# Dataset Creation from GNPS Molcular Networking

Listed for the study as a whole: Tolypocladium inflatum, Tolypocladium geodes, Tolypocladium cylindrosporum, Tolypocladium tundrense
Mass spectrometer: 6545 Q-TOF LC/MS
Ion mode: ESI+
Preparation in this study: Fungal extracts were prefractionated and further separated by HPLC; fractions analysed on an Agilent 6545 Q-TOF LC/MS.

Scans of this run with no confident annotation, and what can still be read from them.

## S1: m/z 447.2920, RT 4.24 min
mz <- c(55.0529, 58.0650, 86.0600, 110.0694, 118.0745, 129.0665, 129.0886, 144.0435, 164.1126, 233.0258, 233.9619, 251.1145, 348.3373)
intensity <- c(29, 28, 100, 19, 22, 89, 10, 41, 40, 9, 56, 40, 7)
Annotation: Ion formula C21H44NaO8+; adduct and structure open. Another ion of the same compound would help confirm this. Some main peaks are unassigned, so the spectrum may be mixed.

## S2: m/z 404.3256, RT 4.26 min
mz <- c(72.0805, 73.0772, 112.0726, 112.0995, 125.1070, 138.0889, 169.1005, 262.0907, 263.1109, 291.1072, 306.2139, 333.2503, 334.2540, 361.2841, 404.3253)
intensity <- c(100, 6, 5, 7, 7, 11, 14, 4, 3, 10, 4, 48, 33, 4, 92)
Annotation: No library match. Formula: undetermined. Fragments with one fitting formula: 169.1005 C13H13+, 125.1070 C7H13N2+, 72.0805 C4H10N+.

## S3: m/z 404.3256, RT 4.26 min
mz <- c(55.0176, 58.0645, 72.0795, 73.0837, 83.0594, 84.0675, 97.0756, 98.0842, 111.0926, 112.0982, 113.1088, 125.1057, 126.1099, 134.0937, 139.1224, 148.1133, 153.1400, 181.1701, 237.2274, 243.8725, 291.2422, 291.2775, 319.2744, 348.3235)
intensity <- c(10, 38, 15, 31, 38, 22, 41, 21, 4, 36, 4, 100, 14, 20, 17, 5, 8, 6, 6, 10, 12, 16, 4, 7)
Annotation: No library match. Formula: undetermined. Fragments with one fitting formula: 139.1224 C8H15N2+, 97.0756 C5H9N2+, 58.0645 C3H8N+, 55.0176 C3H3O+.

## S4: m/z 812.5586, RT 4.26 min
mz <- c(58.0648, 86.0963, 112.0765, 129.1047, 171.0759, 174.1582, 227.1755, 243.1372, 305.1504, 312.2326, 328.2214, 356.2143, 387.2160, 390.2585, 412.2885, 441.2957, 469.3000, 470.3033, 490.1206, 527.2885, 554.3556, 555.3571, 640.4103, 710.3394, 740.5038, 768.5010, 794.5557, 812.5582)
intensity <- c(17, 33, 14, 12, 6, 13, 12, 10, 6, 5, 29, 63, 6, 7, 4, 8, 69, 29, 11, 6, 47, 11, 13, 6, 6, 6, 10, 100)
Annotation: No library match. Formula: undetermined. Fragments with one fitting formula: 171.0759 C7H11N2O3+, 112.0765 C6H10NO+, 86.0963 C5H12N+, 58.0648 C3H8N+. Possible markers: 86.0963 (leucine or isoleucine immonium).

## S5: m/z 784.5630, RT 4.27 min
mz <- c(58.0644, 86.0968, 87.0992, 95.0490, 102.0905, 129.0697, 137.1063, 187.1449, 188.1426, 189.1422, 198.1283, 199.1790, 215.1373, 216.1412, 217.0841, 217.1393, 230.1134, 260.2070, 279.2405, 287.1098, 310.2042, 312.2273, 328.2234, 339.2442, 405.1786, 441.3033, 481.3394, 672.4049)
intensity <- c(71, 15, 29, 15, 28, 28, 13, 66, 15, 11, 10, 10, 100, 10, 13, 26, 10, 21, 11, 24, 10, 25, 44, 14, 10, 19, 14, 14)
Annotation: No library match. Formula: undetermined. Fragments with one fitting formula: 129.0697 C10H9+, 86.0968 C5H12N+, 58.0644 C3H8N+. Possible markers: 86.0968 (leucine or isoleucine immonium).

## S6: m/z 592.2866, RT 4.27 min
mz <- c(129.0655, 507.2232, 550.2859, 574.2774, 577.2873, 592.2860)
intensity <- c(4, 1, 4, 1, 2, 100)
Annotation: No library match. Formula: undetermined. Precursor loses H2O to 574.2774. Fragments with one fitting formula: 129.0655 C5H9N2O2+.

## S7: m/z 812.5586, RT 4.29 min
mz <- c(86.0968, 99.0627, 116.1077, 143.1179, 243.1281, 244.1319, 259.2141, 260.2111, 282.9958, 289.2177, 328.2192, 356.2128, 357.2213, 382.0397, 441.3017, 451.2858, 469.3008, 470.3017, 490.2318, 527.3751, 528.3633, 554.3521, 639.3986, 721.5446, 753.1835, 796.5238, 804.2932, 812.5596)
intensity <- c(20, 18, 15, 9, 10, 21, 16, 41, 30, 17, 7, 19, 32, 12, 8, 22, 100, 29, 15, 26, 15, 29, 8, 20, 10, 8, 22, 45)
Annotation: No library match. Formula: undetermined. Fragments with one fitting formula: 143.1179 C7H15N2O+, 116.1077 C6H14NO+, 86.0968 C5H12N+. Possible markers: 86.0968 (leucine or isoleucine immonium).

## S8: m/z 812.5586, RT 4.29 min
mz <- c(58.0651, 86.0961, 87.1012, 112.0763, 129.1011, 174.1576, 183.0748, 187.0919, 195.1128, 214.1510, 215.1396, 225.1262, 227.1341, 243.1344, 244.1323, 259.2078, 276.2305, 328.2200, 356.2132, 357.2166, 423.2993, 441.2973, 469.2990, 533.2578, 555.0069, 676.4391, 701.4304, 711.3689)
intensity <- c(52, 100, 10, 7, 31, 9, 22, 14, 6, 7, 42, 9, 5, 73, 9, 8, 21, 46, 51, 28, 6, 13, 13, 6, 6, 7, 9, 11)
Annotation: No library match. Formula: undetermined. Fragments with one fitting formula: 112.0763 C6H10NO+, 86.0961 C5H12N+, 58.0651 C3H8N+. Possible markers: 86.0961 (leucine or isoleucine immonium).

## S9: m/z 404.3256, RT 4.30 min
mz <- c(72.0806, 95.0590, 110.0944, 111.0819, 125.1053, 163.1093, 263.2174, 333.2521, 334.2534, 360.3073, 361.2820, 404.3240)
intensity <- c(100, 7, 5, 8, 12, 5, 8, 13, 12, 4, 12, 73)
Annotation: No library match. Formula candidates: C24H42N3O2+ (score 0.09, explains 40%). Fragments with one fitting formula: 72.0806 C4H10N+.

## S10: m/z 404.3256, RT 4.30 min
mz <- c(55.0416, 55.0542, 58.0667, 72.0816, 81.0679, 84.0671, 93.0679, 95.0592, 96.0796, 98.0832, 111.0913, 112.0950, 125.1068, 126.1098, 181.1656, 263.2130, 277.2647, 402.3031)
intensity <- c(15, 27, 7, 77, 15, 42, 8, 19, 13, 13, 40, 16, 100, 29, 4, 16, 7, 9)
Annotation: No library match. Formula candidates: C24H42N3O2+ (score 0.41, explains 70%). Fragments with one fitting formula: 125.1068 C7H13N2+, 111.0913 C6H11N2+, 72.0816 C4H10N+, 55.0542 C4H7+.

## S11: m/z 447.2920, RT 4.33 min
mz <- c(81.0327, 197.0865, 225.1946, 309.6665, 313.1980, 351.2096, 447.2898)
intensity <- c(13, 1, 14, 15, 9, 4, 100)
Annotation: Ion formula C21H44NaO8+; adduct and structure open. Another ion of the same compound would help confirm this.

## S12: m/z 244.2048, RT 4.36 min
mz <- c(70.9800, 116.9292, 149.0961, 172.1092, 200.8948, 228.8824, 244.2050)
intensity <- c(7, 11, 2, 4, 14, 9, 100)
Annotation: Best ion formula, uncertain: C17H26N+. This scan alone may not settle the call.

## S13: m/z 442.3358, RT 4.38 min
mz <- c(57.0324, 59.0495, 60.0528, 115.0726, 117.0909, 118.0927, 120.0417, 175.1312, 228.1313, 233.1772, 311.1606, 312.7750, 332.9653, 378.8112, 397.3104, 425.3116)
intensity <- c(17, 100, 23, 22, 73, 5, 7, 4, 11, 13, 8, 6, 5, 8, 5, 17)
ion <- c("C3H5O+", "C3H7O+", NA, NA, "C6H13O2+", NA, NA, NA, NA, "C15H23NO+•", NA, NA, NA, NA, NA, "C21H45O8+ loss of NH3")
Annotation: Likely PPG (7), CC(O)COC(C)COC(C)COC(C)COC(C)COC(C)COC(C)CO (C21H44O8, [M+NH4]+). Likely class: Organooxygen compounds. Estimated probability 0.82.
Possible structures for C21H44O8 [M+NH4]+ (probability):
  0.82 PPG (7), CC(O)COC(C)COC(C)COC(C)COC(C)COC(C)COC(C)CO
  0.03 CC(O)COCC(C)OCC(C)OCC(C)OCC(C)OCC(C)OCC(C)O
  0.15 other

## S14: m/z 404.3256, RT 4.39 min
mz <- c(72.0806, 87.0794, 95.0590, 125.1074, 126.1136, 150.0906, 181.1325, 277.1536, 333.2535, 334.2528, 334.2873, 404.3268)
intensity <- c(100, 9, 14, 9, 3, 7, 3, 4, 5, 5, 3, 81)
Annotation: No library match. Formula candidates: C24H42N3O2+ (score 0.35, explains 65%). Fragments with one fitting formula: 125.1074 C7H13N2+, 72.0806 C4H10N+.

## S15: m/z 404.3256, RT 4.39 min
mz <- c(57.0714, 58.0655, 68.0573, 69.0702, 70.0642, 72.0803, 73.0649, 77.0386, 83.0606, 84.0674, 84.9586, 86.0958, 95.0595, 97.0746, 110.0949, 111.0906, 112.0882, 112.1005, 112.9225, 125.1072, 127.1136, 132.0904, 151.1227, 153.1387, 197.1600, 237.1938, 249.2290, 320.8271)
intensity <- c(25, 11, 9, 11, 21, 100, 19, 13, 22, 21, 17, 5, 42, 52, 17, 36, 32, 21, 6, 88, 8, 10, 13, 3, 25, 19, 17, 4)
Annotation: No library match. Formula: undetermined. Fragments with one fitting formula: 151.1227 C9H15N2+, 125.1072 C7H13N2+, 95.0595 C5H7N2+, 86.0958 C5H12N+, 83.0606 C4H7N2+, 77.0386 C6H5+, 73.0649 C4H9O+, 72.0803 C4H10N+, 70.0642 C4H8N+, 69.0702 C5H9+, 58.0655 C3H8N+. Possible markers: 70.0642 (proline immonium).

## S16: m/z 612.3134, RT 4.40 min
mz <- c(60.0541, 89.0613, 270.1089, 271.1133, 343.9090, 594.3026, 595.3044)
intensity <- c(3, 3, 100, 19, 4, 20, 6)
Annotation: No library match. Formula candidates: C36H45F3NO2S+ (score 0.50, explains 78%). Precursor loses H2O to 594.3026.

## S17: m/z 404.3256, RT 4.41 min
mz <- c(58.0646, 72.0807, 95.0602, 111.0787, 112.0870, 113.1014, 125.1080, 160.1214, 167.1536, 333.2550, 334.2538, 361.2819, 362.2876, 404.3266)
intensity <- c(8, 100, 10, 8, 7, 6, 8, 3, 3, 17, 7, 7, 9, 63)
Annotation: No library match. Formula candidates: C24H42N3O2+ (score 0.16, explains 71%). Fragments with one fitting formula: 125.1080 C7H13N2+, 95.0602 C5H7N2+, 72.0807 C4H10N+, 58.0646 C3H8N+.

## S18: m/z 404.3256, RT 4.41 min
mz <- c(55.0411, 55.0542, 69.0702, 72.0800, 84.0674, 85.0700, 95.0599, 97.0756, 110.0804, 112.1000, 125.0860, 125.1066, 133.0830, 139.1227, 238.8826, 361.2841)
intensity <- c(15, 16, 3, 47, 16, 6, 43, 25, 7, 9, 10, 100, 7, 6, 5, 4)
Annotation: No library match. Formula candidates: C24H42N3O2+ (score 0.17, explains 74%). Fragments with one fitting formula: 139.1227 C8H15N2+, 125.1066 C7H13N2+, 97.0756 C5H9N2+, 95.0599 C5H7N2+, 72.0800 C4H10N+, 55.0542 C4H7+.

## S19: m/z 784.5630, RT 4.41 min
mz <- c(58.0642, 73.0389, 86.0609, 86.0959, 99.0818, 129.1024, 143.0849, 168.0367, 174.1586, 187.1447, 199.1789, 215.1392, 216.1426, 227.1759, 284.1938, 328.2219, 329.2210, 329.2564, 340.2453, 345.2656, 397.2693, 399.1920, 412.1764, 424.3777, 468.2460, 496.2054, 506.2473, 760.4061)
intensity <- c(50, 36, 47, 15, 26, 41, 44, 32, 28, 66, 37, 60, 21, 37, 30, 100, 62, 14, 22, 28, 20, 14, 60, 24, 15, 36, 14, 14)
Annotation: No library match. Formula: undetermined. Fragments with one fitting formula: 143.0849 C11H11+, 129.1024 C6H13N2O+, 86.0959 C5H12N+, 86.0609 C4H8NO+, 73.0389 C2H5N2O+, 58.0642 C3H8N+. Possible markers: 86.0959 (leucine or isoleucine immonium).
